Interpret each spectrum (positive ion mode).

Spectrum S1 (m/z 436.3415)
111.0453[4] 149.0233[100](C8H5O3+) 150.0280[6] 155.0700[32] 156.0734[20] 157.0779[13] 167.0344[19](C8H7O4+) 173.0824[4] 218.1130[4] 262.1382[4] 359.4287[3]
Result: Ion C26H46NO4+, likely [M+NH4]+ of C26H42O4; structure open. Class: Benzene and substituted derivatives. A better scan would help confirm this. Retention 0.2 min.
Candidates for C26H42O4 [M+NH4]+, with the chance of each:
  Dinonyl phthalate, CCCCCCCCCOC(=O)c1ccccc1C(=O)OCCCCCCCCC (0.07)
  dinonan-2-yl benzene-1,3-dicarboxylate, CCCCCCCC(C)OC(=O)c1cccc(C(=O)OC(C)CCCCCCC)c1 (0.03)
  something else (0.90)

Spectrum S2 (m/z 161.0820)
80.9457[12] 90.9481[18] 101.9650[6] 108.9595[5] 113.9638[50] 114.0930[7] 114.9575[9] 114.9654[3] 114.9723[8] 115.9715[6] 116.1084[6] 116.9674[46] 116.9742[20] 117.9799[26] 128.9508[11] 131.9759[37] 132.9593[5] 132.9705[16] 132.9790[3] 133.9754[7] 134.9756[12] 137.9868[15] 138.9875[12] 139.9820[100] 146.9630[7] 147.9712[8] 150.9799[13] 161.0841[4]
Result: Reads as inorganic or metal-containing ion. Retention 0.2 min.

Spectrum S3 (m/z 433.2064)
83.0496[7](C5H7O+) 101.0600[2] 111.0443[16](C6H7O2+) 113.0599[2] 127.0753[5](C7H11O2+) 129.0546[4] 155.0701[100] 156.0735[10] 173.0807[21] 174.0841[2] 217.1067[15](C10H17O5+) 218.1102[2] 261.1327[2] 389.1800[8](C18H29O9+ (C2H4O lost)) 390.1831[2] 433.2063[32](C20H33O10+ precursor)
Result: [M+H]+ of C20H32O10; best candidate, uncertain: 1,4,7,14,17,20-hexaoxacyclohexacosane-8,13,21,26-tetrone, O=C1CCCCC(=O)OCCOCCOC(=O)CCCCC(=O)OCCOCCO1. Class: Carboxylic acids and derivatives. Retention 0.1 min.
Candidates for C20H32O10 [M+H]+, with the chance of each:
  1,4,7,14,17,20-hexaoxacyclohexacosane-8,13,21,26-tetrone, O=C1CCCCC(=O)OCCOCCOC(=O)CCCCC(=O)OCCOCCO1 (0.67)
  something else (0.33)

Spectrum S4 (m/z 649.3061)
83.0505[7](C5H7O+) 111.0457[13](C6H7O2+) 127.0769[5](C7H11O2+) 129.0562[3] 155.0702[100] 156.0755[8] 173.0808[25] 174.0859[2] 217.1104[37] 389.1857[6](C18H29O9+) 433.2077[4] 605.2888[5](C28H45O14+ (C2H4O lost)) 649.3069[20](C30H49O15+ precursor)
Result: Best ion formula, uncertain: C30H49O15+. Retention 0.1 min.
Candidates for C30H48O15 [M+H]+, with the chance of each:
  O=C1CCCCC(=O)OCCOCCOC(=O)CCCCC(=O)OCCOCCOC(=O)CCCCC(=O)OCCOCCO1 (in silico) (0.22)
  something else (0.78)

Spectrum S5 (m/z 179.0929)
95.0618[31](C5H7N2+ (C3H4N2O lost)) 110.0726[3] 120.0565[2] 137.0820[100](C6H9N4+ (C2H2O lost)) 138.0872[7] 161.0719[3] 179.0939[12](C8H11N4O+ precursor)
Result: Ion C8H11N4O+, likely [M+H]+ of C8H10N4O; structure open. Retention 0.1 min.

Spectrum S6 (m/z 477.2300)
83.0503[10](C5H7O+) 101.0605[4] 111.0454[18](C6H7O2+) 123.8923[3] 129.0555[11](C6H9O3+) 155.0702[100] 156.0749[7] 173.0811[32] 177.0299[3] 217.1067[28](C10H17O5+) 319.9935[3] 331.7135[3] 341.3804[3] 389.1858[5](C18H29O9+ (C4H8O2 lost)) 441.7980[3]
Result: Ion C22H37O11+, likely [M+H]+ of C22H36O11; structure open. Retention 0.1 min.
Candidates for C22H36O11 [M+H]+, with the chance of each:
  O=C1CCCCC(=O)OCCOCCOC(=O)CCCCC(=O)OCCOCCOCCO1 (in silico) (0.20)
  something else (0.80)

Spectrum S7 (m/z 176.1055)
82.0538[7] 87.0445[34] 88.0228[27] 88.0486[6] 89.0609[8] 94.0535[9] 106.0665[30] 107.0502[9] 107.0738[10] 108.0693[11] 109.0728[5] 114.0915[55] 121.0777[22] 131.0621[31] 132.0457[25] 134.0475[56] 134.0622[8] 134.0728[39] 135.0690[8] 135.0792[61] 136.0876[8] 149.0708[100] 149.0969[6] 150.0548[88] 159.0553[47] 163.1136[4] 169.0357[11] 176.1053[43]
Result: Best ion formula, uncertain: C11H14NO+. A better scan would help confirm this. Much of the strong signal is not assigned to this ion. Retention 0.1 min.

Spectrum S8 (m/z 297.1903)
81.0714[3] 87.0450[6](C4H7O2+) 89.0602[83](C4H9O2+) 90.0641[5] 103.0757[100](C5H11O2+) 133.0859[41] 144.1527[3] 147.1032[18](C7H15O3+) 177.1132[3] 192.0707[3] 297.1935[4](C13H29O7+ precursor)
Result: Tentatively hexaethylene glycol monomethyl ether, COCCOCCOCCOCCOCCOCCO or a related isomer (C13H28O7, [M+H]+). Class: Organooxygen compounds. Retention 0.1 min.
Candidates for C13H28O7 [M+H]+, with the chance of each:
  hexaethylene glycol monomethyl ether, COCCOCCOCCOCCOCCOCCO (0.45)
  something else (0.55)

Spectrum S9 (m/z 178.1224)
88.0229[2] 91.0547[14](C7H7+ (C4H9NO lost)) 102.9495[3] 114.9494[1] 119.0493[46](C8H7O+ (C3H9N lost)) 120.0525[6] 121.0662[3](C8H9O+ (C3H7N lost)) 131.9756[1] 132.1034[3] 132.9587[4] 137.9657[1] 141.9605[3] 142.9680[1] 155.9747[15] 156.9771[2] 172.9531[4] 174.9849[12] 178.1224[100](C11H16NO+ precursor)
Result: Ion formula C11H16NO+; adduct and structure open. A better scan would help confirm this. Retention 0.2 min.

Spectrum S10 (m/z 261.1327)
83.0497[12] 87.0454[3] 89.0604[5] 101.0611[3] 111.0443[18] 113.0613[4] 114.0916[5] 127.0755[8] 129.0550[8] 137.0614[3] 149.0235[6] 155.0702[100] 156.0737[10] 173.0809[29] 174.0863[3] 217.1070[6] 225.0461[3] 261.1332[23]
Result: Probably not a sample metabolite as such: magnesium adduct ion, MgC12H19N3O2+. Retention 0.1 min.

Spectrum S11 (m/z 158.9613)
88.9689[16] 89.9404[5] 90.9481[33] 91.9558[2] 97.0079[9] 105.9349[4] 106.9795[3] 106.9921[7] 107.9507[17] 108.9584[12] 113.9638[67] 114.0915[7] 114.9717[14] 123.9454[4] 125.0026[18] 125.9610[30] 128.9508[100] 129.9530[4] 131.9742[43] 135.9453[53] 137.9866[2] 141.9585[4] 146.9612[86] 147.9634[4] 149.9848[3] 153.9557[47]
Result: Reads as inorganic or metal-containing ion. Retention 0.2 min.

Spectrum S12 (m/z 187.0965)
83.0498[15](C5H7O+) 83.0868[10](C6H11+) 85.0290[62](C4H5O2+) 87.0453[7](C4H7O2+) 88.0220[50] 89.0249[4] 95.0168[3] 98.0613[3] 99.0444[31](C5H7O2+ (C4H8O2 lost)) 99.0815[7](C6H11O+ (C3H4O3 lost)) 100.0769[4] 101.0612[10](C5H9O2+ (C4H6O2 lost)) 103.0400[4](C4H7O3+ (C5H8O lost)) 111.0456[33](C6H7O2+ (C3H8O2 lost)) 115.0769[10](C6H11O2+ (C3H4O2 lost)) 126.0560[3] 127.0404[4] 127.0770[8](C7H11O2+ (C2H4O2 lost)) 128.0719[4] 129.0548[25](C6H9O3+ (C3H6O lost)) 143.0720[10](C7H11O3+ (C2H4O lost)) 145.0494[15](C6H9O4+ (C3H6 lost)) 155.0702[100] 156.0756[9] 167.0560[5] 170.0826[4] 171.0650[16](C8H11O4+ (CH4 lost)) 187.0966[89](C9H15O4+ precursor)
Result: Ion C9H15O4+, likely [M+H]+ of C9H14O4; structure open. Retention 0.1 min.
Candidates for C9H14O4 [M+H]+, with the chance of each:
  4-(1-methoxyethoxy)-2,5-dimethylfuran-3-one, COC(C)OC1=C(C)OC(C)C1=O (0.16)
  something else (0.84)

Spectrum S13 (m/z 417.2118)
83.0503[6](C5H7O+) 99.0457[6](C5H7O2+) 111.0456[37](C6H7O2+) 127.0764[5](C7H11O2+) 129.0561[21](C6H9O3+) 147.0669[4](C6H11O4+) 155.0724[100] 156.0750[7] 173.0809[78] 217.1104[45] 345.1596[5]
Result: Ion C20H33O9+, likely [M+H]+ of C20H32O9; structure open. Retention 0.1 min.
Candidates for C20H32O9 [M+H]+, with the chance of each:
  O=C1CCCCC(=O)OCCOCCOC(=O)CCCCC(=O)OCCCCO1 (in silico) (0.12)
  CC1CCOC(=O)CCCCC(=O)OCCOCCOC(=O)CCCCC(=O)O1 (in silico) (0.03)
  something else (0.85)

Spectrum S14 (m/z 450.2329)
83.0497[6](C5H7O+) 111.0443[12](C6H7O2+) 127.0771[3] 129.0564[4] 155.0701[100] 156.0737[10] 173.0808[24] 174.0864[2] 217.1068[16](C10H17O5+) 218.1137[3] 261.1374[3] 345.1615[3] 389.1793[13](C18H29O9+ (C2H7NO lost)) 390.1902[2] 433.1505[4] 433.2066[87](C20H33O10+ (NH3 lost)) 434.2101[24] 435.2209[4]
Result: Likely 1,4,7,14,17,20-hexaoxacyclohexacosane-8,13,21,26-tetrone, O=C1CCCCC(=O)OCCOCCOC(=O)CCCCC(=O)OCCOCCO1 (C20H32O10, [M+NH4]+). Class: Carboxylic acids and derivatives. Retention 0.2 min.
Candidates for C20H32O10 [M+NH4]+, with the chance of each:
  1,4,7,14,17,20-hexaoxacyclohexacosane-8,13,21,26-tetrone, O=C1CCCCC(=O)OCCOCCOC(=O)CCCCC(=O)OCCOCCO1 (0.74)
  something else (0.26)

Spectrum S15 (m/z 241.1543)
97.1021[4](C7H13+) 100.0771[51](C5H10NO+) 112.0759[56](C6H10NO+) 114.0915[100](C6H12NO+) 136.0462[4] 154.0878[5](C8H12NO2+ (C4H9NO lost)) 155.0714[5] 156.1031[8](C8H14NO2+ (C4H7NO lost)) 158.1187[8](C8H16NO2+ (C4H5NO lost)) 200.2373[31] 201.2428[6] 241.1545[51](C12H21N2O3+ precursor)
Result: Ion C12H21N2O3+, likely [M+H]+ of C12H20N2O3; structure open. Retention 0.1 min.

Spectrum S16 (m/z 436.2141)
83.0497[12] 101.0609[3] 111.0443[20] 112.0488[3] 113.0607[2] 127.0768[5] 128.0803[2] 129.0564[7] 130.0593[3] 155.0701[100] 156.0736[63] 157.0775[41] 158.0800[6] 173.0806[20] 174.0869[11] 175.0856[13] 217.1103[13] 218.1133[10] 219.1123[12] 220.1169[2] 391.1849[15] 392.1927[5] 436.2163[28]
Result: Probably not a sample metabolite as such: magnesium adduct ion, MgC16H34N3O9+. Retention 0.1 min.

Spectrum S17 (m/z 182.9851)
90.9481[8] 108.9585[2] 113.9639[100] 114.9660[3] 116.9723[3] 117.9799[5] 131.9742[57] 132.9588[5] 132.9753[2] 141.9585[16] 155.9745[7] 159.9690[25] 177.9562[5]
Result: Reads as inorganic or metal-containing ion. Retention 0.2 min.

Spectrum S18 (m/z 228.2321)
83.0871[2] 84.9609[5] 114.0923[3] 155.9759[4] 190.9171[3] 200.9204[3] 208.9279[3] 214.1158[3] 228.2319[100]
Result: Best ion formula, uncertain: C14H30NO+. A better scan would help confirm this. Retention 0.2 min.

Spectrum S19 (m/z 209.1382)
84.0704[2] 89.0611[64](C4H9O2+) 90.0645[3] 95.0865[2] 103.0757[100](C5H11O2+ (*CCOCCOC)) 104.0797[5] 133.0861[23] 134.0907[2] 147.1027[3] 149.0724[5] 209.1395[7](C9H21O5+ precursor)
Result: Likely COCCOCCOCCOCCO (C9H20O5, [M+H]+). Class: Organooxygen compounds. Retention 0.1 min.
Candidates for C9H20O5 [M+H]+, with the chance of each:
  COCCOCCOCCOCCO (0.71)
  something else (0.29)

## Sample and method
Organism: Homo sapiens
MS platform: Q Exactive
Study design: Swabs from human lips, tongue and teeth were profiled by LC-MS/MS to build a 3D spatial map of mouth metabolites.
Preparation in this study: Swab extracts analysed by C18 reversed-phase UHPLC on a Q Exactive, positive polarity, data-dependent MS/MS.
Material: mouth swab
Method: C18 RP-UHPLC, Q Exactive, positive mode
Title: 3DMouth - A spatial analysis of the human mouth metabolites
Tags: Human, Swab, Mouth, Teeth
Accession: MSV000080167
